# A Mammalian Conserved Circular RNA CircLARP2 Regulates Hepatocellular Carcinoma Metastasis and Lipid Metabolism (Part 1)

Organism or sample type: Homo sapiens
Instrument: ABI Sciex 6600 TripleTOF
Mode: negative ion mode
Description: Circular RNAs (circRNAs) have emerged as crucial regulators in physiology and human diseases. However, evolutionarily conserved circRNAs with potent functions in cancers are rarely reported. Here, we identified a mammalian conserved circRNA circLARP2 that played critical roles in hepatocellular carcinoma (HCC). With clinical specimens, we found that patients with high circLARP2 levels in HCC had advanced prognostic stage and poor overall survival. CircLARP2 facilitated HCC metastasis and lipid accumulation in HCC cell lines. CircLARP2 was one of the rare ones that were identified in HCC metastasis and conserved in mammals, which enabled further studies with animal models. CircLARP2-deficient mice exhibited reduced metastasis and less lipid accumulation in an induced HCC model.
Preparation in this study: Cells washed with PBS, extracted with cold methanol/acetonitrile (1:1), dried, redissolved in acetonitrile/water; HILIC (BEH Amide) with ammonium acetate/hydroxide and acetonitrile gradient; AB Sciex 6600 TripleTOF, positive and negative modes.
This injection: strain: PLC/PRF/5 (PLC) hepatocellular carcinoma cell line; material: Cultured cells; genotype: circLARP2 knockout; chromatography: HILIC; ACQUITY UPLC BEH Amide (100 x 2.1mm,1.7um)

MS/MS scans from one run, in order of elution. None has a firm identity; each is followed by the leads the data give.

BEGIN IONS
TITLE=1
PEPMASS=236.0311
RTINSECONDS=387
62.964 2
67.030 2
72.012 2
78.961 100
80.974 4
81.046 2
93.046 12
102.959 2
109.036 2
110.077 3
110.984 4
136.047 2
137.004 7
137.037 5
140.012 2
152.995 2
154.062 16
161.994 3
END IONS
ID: The ion is C5H12NNaO6P-. This ion alone may not settle the call. Much of the strong signal is not assigned to this ion.

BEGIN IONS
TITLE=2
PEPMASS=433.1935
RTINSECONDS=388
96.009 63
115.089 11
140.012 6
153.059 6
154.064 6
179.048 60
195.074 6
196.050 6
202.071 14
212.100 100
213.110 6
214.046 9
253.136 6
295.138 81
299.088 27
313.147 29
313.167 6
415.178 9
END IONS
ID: Ion formula probably C17H29N4O9-.
Possible structures for C17H30N4O9 [M-H]- (probability): CC(=O)NC1C(NC(=O)CC(NC(=O)C(N)C(C)C)C(=O)O)OC(CO)C(O)C1O (in silico), p=0.16 | none of these, p=0.84
Annotated peaks: m/z 313.147 C12H25O9- | m/z 299.088 C12H15N2O7- | m/z 253.136 C16H17N2O- | m/z 214.046 C7H8N3O5- | m/z 213.110 C6H17N2O6- | m/z 202.071 C8H12NO5- | m/z 196.050 C11H6N3O- | m/z 195.074 C4H11N4O5- | m/z 96.009 C4H2NO2-

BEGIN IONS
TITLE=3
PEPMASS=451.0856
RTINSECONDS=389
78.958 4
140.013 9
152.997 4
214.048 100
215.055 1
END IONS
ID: Ion formula probably C10H26N2NaO12P2-. This ion alone may not settle the call.
Annotated peaks: m/z 78.958 O3P-

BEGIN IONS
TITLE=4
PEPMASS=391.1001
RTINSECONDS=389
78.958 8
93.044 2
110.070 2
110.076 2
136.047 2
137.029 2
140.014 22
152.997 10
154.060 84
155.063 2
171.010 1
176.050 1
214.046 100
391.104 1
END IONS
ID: Ranked ion formulas (unconfirmed): C13H20N4O8P- (score 0.09, explains 90%). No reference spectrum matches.

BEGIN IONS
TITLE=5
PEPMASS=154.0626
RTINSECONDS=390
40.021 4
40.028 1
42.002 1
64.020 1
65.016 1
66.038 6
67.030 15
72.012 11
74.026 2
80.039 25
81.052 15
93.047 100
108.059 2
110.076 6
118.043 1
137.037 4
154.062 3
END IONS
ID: Ion formula probably C6H8N3O2-. This spectrum alone may not be enough to confirm it.
Annotated peaks: m/z 154.062 C6H8N3O2- precursor | m/z 93.047 C5H5N2- | m/z 67.030 C3H3N2-

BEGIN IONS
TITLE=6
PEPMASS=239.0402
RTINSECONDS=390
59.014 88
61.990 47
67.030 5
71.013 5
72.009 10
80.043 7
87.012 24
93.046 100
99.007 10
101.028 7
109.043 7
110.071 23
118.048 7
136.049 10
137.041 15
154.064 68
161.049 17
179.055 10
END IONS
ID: The ion is C7H11O9-. This ion alone may not settle the call. Much of the strong signal is not assigned to this ion.

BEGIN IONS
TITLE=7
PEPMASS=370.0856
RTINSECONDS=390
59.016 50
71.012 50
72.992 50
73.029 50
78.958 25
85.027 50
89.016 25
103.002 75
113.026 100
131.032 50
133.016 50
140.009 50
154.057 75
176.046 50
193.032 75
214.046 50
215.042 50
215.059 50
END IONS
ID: By mass alone: 73.029 C3H5O2-, 72.992 C2HO3-. No formula scored well. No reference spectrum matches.

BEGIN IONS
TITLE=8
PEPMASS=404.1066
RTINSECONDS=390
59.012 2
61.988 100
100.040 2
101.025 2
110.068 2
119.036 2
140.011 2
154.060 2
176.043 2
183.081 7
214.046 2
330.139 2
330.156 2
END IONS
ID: No formula scored well. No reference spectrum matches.

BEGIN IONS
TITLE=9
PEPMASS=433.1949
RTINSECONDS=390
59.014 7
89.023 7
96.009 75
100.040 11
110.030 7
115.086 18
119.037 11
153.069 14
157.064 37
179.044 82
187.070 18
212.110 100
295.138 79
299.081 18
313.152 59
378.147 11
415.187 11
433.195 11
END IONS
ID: By mass alone: 115.086 C5H11N2O-, 100.040 C4H6NO2-, 59.014 C2H3O2-. Ranked ion formulas (unconfirmed): C18H25N8O5- (score 0.09, explains 97%). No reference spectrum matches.

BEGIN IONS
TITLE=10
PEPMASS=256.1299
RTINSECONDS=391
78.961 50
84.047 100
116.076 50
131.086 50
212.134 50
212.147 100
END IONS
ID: Ion formula probably C11H18N3O4-. This ion alone may not settle the call. Much of the strong signal is not assigned to this ion.

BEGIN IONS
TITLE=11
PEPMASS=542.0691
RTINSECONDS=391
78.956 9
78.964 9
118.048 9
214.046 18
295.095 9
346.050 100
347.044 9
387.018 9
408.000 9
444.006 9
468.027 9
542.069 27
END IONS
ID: Ion formula probably C15H22N5O13P2-.

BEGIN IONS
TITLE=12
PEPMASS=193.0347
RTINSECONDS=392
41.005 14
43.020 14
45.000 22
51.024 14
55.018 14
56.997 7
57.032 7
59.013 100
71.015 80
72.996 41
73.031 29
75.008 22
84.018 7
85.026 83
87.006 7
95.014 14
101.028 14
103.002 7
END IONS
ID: Ion formula probably C6H9O7-. This ion alone may not settle the call.

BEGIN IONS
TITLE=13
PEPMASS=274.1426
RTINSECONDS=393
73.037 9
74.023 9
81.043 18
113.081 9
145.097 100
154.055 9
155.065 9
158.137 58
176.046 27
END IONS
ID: Ion C11H20N3O5-, likely [M-H]- of C11H21N3O5; structure open. A better scan would help confirm this.
Annotated peaks: m/z 176.046 C8H6N3O2- | m/z 145.097 C6H13N2O2- | m/z 74.023 C2H4NO2-

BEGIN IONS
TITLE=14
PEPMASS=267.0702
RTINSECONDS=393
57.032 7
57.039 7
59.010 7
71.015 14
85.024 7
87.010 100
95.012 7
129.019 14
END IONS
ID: Ion formula probably C9H15O9-. This ion alone may not settle the call.
Annotated peaks: m/z 129.019 C5H5O4- | m/z 87.010 C3H3O3-

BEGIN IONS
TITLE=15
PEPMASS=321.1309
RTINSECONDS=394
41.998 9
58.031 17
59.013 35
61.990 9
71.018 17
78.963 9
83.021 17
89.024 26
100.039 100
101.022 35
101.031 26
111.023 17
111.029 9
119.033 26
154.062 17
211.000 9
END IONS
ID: By mass alone: 89.024 C3H5O3-, 59.013 C2H3O2-. No formula scored well. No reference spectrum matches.

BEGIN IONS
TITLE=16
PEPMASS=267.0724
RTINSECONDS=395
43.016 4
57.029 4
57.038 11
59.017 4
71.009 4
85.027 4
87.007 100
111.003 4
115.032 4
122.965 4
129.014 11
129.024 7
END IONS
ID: Ion formula probably C9H15O9-. This ion alone may not settle the call. Much of the strong signal is not assigned to this ion.

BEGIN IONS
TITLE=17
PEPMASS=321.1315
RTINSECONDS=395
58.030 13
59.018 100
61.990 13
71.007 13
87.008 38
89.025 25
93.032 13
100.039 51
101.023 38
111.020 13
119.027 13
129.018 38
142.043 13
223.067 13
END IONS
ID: By mass alone: 87.008 C3H3O3-, 58.030 C2H4NO-. No formula scored well. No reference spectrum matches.

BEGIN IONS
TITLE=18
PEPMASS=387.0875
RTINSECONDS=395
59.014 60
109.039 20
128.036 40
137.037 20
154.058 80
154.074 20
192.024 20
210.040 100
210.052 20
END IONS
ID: By mass alone: 59.014 C2H3O2-. No formula scored well. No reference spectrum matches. The spectrum may be mixed.

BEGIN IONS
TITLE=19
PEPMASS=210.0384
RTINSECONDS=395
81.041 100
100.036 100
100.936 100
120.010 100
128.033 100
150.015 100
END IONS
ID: The ion is C7H9NNaO5-. This ion alone may not settle the call. Much of the strong signal is not assigned to this ion.

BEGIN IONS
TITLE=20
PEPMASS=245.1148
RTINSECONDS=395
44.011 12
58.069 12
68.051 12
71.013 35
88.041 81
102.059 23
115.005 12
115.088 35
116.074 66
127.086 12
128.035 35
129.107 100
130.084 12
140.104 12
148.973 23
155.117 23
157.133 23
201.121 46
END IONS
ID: Ion C10H17N2O5-, likely [M-H]- of C10H18N2O5; structure open.

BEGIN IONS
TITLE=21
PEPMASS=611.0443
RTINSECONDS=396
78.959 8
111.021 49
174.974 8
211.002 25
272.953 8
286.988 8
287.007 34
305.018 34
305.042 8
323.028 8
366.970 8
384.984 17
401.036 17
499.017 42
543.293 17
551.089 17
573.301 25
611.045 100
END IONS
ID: Ion formula probably C18H21N4O16P2-. A better scan would help confirm this.
Annotated peaks: m/z 611.045 C18H21N4O16P2- precursor | m/z 174.974 CH3O10- | m/z 78.959 O3P-

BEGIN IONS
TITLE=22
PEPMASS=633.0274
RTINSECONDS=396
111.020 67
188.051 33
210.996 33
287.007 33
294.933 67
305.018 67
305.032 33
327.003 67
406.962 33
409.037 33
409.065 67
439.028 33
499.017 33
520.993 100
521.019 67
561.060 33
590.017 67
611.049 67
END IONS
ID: Ion formula probably C18H20N4NaO16P2-. Class: Pyrimidine nucleotides. This ion alone may not settle the call.
Annotated peaks: m/z 590.017 C17H19N3NaO15P2- | m/z 111.020 C4H3N2O2-

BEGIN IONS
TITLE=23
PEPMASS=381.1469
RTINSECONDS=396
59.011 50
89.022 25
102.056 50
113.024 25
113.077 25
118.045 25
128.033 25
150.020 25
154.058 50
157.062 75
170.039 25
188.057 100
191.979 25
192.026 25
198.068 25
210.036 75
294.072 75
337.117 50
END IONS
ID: By mass alone: 113.024 C5H5O3-, 102.056 C4H8NO2-. No formula scored well. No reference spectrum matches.

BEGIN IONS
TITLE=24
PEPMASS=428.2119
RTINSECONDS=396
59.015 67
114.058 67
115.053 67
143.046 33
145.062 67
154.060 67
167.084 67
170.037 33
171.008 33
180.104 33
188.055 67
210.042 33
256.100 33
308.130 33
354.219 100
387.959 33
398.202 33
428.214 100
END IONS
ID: Ion C18H30N5O7-, likely [M-H]- of C18H31N5O7; structure open. A better scan would help confirm this. The spectrum may be mixed.
Annotated peaks: m/z 428.214 C18H30N5O7- precursor | m/z 398.202 C17H28N5O6- | m/z 188.055 C7H10NO5- | m/z 180.104 C10H14NO2- | m/z 145.062 C5H9N2O3- | m/z 143.046 C5H7N2O3- | m/z 59.015 C2H3O2-

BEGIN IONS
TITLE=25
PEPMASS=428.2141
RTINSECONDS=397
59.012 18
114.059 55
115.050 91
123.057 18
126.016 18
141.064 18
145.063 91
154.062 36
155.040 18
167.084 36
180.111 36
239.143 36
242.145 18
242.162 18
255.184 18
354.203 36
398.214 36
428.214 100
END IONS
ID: Ion C18H30N5O7-, likely [M-H]- of C18H31N5O7; structure open. A better scan would help confirm this.
Annotated peaks: m/z 428.214 C18H30N5O7- precursor | m/z 354.203 C17H28N3O5- | m/z 242.162 C10H20N5O2- | m/z 242.145 C6H20N5O5- | m/z 154.062 C6H8N3O2- | m/z 123.057 C6H7N2O- | m/z 115.050 C4H7N2O2-
